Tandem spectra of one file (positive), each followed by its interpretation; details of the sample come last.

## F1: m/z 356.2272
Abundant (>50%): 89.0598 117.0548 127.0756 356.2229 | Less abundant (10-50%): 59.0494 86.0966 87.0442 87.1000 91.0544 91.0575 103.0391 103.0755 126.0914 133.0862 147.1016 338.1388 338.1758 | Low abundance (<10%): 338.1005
Formula candidates: C15H34NO8+ (score 0.52, explains 79%). Under C15H34NO8+: fragments: 147.1016 C7H15O3+, 133.0862 C6H13O3+, 127.0756 C7H11O2+, 117.0548 C5H9O3+, 103.0755 C5H11O2+, 103.0391 C4H7O3+, 91.0544 C7H7+, 89.0598 C4H9O2+, 87.0442 C4H7O2+, 59.0494 C3H7O+. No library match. Eluted at 13.5 min.

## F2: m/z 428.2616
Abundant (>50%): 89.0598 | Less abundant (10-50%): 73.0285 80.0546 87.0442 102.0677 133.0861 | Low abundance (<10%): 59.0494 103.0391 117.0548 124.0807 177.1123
Fragments with one fitting formula: 133.0861 C6H13O3+, 103.0391 C4H7O3+, 89.0598 C4H9O2+, 87.0442 C4H7O2+, 73.0285 C3H5O2+. Formula candidates: C20H39NNaO7+ (score 0.15, explains 77%). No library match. Eluted at 14.0 min.

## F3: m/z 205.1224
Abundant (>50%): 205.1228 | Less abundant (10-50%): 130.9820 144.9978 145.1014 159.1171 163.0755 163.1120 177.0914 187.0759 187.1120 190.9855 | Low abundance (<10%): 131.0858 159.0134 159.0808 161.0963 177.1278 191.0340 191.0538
Composition C13H17O2+; not identified further. Eluted at 13.1 min.
Annotated peaks: m/z 131.0858 C10H11+; m/z 145.1014 C11H13+; m/z 159.0808 C11H11O+; m/z 159.1171 C12H15+; m/z 161.0963 C11H13O+; m/z 163.0755 C10H11O2+; m/z 163.1120 C11H15O+; m/z 177.0914 C11H13O2+; m/z 177.1278 C12H17O+; m/z 187.1120 C13H15O+; m/z 205.1228 C13H17O2+ (precursor)

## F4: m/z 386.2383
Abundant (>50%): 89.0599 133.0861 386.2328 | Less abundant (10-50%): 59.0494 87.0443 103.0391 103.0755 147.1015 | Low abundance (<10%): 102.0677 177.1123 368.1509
Fragments with one fitting formula: 147.1015 C7H15O3+, 133.0861 C6H13O3+, 103.0755 C5H11O2+, 103.0391 C4H7O3+, 89.0599 C4H9O2+, 87.0443 C4H7O2+, 59.0494 C3H7O+. Formula candidates: C16H36NO9+ (score 0.47, explains 77%). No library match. Eluted at 13.6 min.

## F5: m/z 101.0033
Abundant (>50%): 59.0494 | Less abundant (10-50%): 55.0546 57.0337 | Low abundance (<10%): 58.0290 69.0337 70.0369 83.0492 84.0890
Composition C2H6NaOS+; not identified further. Another ion of the same compound would help confirm this. Eluted at 12.9 min.

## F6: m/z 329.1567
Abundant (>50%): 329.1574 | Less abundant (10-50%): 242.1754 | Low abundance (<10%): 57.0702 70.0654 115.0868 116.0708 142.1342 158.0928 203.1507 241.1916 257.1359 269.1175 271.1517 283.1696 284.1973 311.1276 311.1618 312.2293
Fragments with one fitting formula: 158.0928 C6H12N3O2+, 142.1342 C7H16N3+, 116.0708 C5H10NO2+, 115.0868 C5H11N2O+, 70.0654 C4H8N+, 57.0702 C4H9+. Formula: undetermined. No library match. Eluted at 13.8 min.

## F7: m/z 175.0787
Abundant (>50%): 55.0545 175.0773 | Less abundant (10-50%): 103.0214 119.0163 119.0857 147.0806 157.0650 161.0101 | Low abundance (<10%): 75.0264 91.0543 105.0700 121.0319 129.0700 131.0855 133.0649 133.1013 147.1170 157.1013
Likely formula C8H14O2S ([M+H]+, ion C8H15O2S+). Eluted at 13.5 min.
Annotated peaks: m/z 55.0545 C4H7+; m/z 75.0264 C3H7S+; m/z 91.0543 C7H7+; m/z 103.0214 C4H7OS+; m/z 105.0700 C8H9+; m/z 119.0163 C4H7O2S+; m/z 121.0319 C4H9O2S+; m/z 175.0773 C8H15O2S+ (precursor)

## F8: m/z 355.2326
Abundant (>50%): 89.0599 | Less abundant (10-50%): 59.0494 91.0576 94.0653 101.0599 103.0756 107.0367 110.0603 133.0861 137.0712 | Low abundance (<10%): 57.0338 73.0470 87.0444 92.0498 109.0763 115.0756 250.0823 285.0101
Likely formula C16H34O8 ([M+H]+, ion C16H35O8+). Class: Organooxygen compounds. This scan alone may not settle the call. Eluted at 13.0 min.
Annotated peaks: m/z 57.0338 C3H5O+; m/z 59.0494 C3H7O+; m/z 87.0444 C4H7O2+; m/z 89.0599 C4H9O2+; m/z 101.0599 C5H9O2+; m/z 103.0756 C5H11O2+; m/z 115.0756 C6H11O2+; m/z 133.0861 C6H13O3+
Chance of each structure for C16H34O8 [M+H]+: COCCOCCOCCOCCOCCOCCOCCOC, p=20%; COCCOCCOCCOCCOCCOCCOCCCO, p=4%; not listed, p=76%

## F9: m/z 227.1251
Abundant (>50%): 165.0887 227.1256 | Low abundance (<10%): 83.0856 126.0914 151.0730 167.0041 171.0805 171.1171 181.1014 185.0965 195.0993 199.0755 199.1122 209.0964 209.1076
Ion formula probably C10H20NaO4+. Another ion of the same compound would help confirm this. Eluted at 13.1 min.
Annotated peaks: m/z 83.0856 C6H11+; m/z 151.0730 C7H12NaO2+; m/z 165.0887 C8H14NaO2+; m/z 195.0993 C9H16NaO3+; m/z 227.1256 C10H20NaO4+ (precursor)

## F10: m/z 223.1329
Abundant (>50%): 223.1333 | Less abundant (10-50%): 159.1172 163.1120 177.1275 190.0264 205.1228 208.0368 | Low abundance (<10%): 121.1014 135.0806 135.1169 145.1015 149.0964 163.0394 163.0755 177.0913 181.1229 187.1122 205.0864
Likely formula C13H18O3 ([M+H]+, ion C13H19O3+). Eluted at 13.3 min.
Annotated peaks: m/z 121.1014 C9H13+; m/z 135.0806 C9H11O+; m/z 135.1169 C10H15+; m/z 145.1015 C11H13+; m/z 149.0964 C10H13O+; m/z 159.1172 C12H15+; m/z 163.0755 C10H11O2+; m/z 163.1120 C11H15O+; m/z 177.0913 C11H13O2+; m/z 177.1275 C12H17O+; m/z 181.1229 C11H17O2+; m/z 187.1122 C13H15O+; m/z 205.1228 C13H17O2+; m/z 223.1333 C13H19O3+ (precursor)

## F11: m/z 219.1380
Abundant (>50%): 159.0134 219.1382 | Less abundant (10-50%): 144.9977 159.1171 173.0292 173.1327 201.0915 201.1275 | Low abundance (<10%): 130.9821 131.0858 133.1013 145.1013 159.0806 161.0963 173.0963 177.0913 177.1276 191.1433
Composition C14H19O2+; not identified further. Eluted at 14.1 min.

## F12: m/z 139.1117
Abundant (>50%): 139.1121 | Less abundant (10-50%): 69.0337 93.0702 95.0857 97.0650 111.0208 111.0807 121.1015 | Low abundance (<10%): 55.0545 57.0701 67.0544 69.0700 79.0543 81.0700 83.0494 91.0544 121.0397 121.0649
Composition C9H15O+; not identified further. Eluted at 13.8 min.
Annotated peaks: m/z 55.0545 C4H7+; m/z 57.0701 C4H9+; m/z 67.0544 C5H7+; m/z 69.0337 C4H5O+; m/z 69.0700 C5H9+; m/z 79.0543 C6H7+; m/z 81.0700 C6H9+; m/z 83.0494 C5H7O+; m/z 91.0544 C7H7+; m/z 93.0702 C7H9+; m/z 95.0857 C7H11+; m/z 97.0650 C6H9O+; m/z 111.0807 C7H11O+; m/z 121.1015 C9H13+; m/z 139.1121 C9H15O+ (precursor)

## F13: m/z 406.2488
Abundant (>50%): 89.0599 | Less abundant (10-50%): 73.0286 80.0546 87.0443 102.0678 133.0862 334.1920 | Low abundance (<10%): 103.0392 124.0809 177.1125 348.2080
Fragments with one fitting formula: 133.0862 C6H13O3+, 89.0599 C4H9O2+, 87.0443 C4H7O2+, 73.0286 C3H5O2+. Formula: undetermined. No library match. Eluted at 13.8 min.

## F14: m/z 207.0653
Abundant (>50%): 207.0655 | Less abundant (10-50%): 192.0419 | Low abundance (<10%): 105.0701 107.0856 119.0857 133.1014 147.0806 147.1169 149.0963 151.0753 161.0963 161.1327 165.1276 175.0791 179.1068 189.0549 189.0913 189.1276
Likely formula C11H10O4 ([M+H]+, ion C11H11O4+). Eluted at 13.5 min.

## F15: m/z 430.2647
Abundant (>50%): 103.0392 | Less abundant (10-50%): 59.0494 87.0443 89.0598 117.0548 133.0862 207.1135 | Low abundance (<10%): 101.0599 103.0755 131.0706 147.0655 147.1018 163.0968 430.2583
Tentatively CCOC(=O)COCCOCCOCCOCCOCCOCCOCCO (C18H36O10, [M+NH4]+). Class: Carboxylic acids and derivatives. Eluted at 13.3 min.
Annotated peaks: m/z 59.0494 C3H7O+; m/z 87.0443 C4H7O2+; m/z 89.0598 C4H9O2+; m/z 101.0599 C5H9O2+; m/z 103.0392 C4H7O3+; m/z 103.0755 C5H11O2+; m/z 117.0548 C5H9O3+; m/z 131.0706 C6H11O3+; m/z 133.0862 C6H13O3+; m/z 147.0655 C6H11O4+; m/z 147.1018 C7H15O3+; m/z 163.0968 C7H15O4+
Chance of each structure for C18H36O10 [M+NH4]+: CCOC(=O)COCCOCCOCCOCCOCCOCCOCCO, p=66%; COC(=O)CCOCCOCCOCCOCCOCCOCCOCCO, p=5%; not listed, p=29%

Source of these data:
MS platform: Q Exactive HF
Method: LC-HRMS Q Exactive HF, positive mode
Material: river surface water
Extract: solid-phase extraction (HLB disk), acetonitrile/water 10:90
Setting: river, Luxembourg monitoring
Data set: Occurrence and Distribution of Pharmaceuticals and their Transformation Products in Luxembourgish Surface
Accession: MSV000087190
